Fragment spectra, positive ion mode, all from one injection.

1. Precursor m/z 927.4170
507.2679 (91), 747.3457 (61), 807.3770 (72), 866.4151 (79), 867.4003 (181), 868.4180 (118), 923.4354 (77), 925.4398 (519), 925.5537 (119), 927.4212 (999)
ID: Unknown. Retention 369 s.

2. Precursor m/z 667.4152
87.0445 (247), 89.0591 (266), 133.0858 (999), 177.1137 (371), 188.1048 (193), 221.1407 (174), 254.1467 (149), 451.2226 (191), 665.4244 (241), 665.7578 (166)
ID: Small ions: 89.0591 C4H9O2+, 87.0445 C4H7O2+. Often a marker: 89.0591 (polyethylene glycol unit); isomers are possible. Retention 369 s.

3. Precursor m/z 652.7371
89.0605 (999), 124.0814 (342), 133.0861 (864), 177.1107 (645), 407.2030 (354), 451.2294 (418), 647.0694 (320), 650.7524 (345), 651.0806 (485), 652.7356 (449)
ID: Small ions: 89.0605 C4H9O2+. Often a marker: 89.0605 (polyethylene glycol unit); isomers are possible. Retention 369 s.

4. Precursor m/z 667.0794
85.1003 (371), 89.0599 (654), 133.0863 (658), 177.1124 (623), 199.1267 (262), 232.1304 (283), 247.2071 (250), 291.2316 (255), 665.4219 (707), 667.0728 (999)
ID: Small ions: 89.0599 C4H9O2+, 85.1003 C6H13+. Often a marker: 89.0599 (polyethylene glycol unit); isomers are possible. Retention 369 s.

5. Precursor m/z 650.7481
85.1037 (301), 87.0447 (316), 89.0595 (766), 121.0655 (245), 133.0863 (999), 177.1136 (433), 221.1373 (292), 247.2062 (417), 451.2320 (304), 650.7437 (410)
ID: Small ions: 121.0655 C8H9O+, 89.0595 C4H9O2+, 87.0447 C4H7O2+. Often a marker: 89.0595 (polyethylene glycol unit); isomers are possible. Retention 370 s.

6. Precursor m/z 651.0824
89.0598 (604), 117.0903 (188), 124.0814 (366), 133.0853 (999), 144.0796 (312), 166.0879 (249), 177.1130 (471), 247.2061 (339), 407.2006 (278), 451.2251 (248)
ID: Small ions: 89.0598 C4H9O2+. Often a marker: 89.0598 (polyethylene glycol unit); isomers are possible. Retention 370 s.

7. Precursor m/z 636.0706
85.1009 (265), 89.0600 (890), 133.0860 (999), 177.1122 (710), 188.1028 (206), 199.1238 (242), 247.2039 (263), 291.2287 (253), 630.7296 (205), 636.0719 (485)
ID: Small ions: 89.0600 C4H9O2+, 85.1009 C6H13+. Often a marker: 89.0600 (polyethylene glycol unit); isomers are possible. Retention 371 s.

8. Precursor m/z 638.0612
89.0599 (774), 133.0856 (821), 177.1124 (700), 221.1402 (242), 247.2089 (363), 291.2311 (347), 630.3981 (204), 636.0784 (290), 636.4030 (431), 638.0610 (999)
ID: Small ions: 89.0599 C4H9O2+. Often a marker: 89.0599 (polyethylene glycol unit); isomers are possible. Retention 371 s.

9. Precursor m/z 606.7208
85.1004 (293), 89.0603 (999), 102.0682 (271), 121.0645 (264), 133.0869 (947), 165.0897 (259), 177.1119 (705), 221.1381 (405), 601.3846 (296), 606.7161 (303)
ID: Small ions: 89.0603 C4H9O2+, 85.1004 C6H13+. Often a marker: 89.0603 (polyethylene glycol unit); isomers are possible. Retention 371 s.

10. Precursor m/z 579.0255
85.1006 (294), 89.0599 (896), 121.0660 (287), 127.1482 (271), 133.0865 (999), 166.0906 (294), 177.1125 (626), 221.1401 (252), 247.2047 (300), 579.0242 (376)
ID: Small ions: 127.1482 C9H19+, 89.0599 C4H9O2+, 85.1006 C6H13+. Often a marker: 89.0599 (polyethylene glycol unit); isomers are possible. Retention 372 s.

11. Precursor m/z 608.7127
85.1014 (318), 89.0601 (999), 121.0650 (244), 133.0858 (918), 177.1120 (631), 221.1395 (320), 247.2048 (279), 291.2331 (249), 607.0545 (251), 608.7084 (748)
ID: Small ions: 121.0650 C8H9O+, 89.0601 C4H9O2+, 85.1014 C6H13+. Often a marker: 89.0601 (polyethylene glycol unit); isomers are possible. Retention 372 s.

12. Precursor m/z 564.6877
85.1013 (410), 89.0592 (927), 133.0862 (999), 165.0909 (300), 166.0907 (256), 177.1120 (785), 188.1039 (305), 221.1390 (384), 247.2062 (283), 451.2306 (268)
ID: Small ions: 89.0592 C4H9O2+, 85.1013 C6H13+. Often a marker: 89.0592 (polyethylene glycol unit); isomers are possible. Retention 372 s.

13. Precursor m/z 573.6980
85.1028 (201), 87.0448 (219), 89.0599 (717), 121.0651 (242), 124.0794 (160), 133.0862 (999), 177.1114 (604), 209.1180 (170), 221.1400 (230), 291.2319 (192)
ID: Small ions: 121.0651 C8H9O+, 89.0599 C4H9O2+, 87.0448 C4H7O2+. Often a marker: 89.0599 (polyethylene glycol unit); isomers are possible. Retention 372 s.

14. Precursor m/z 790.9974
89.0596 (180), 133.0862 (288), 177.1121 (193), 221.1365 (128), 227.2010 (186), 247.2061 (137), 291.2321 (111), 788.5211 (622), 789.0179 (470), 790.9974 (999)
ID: Small ions: 89.0596 C4H9O2+. Often a marker: 89.0596 (polyethylene glycol unit); isomers are possible. Retention 373 s.

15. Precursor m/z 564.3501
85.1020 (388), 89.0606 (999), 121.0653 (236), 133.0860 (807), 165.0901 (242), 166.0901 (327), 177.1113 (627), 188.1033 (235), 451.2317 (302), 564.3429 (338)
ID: Small ions: 121.0653 C8H9O+, 85.1020 C6H13+. Retention 373 s.

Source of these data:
Species: Homo sapiens
Mass spectrometer: maXis
Study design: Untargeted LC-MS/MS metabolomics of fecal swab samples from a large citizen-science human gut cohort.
Clinical group: healthy
Material: feces
Extract: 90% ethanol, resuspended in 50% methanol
Dataset: AmericanGut3K dataset
Tags: Fecal
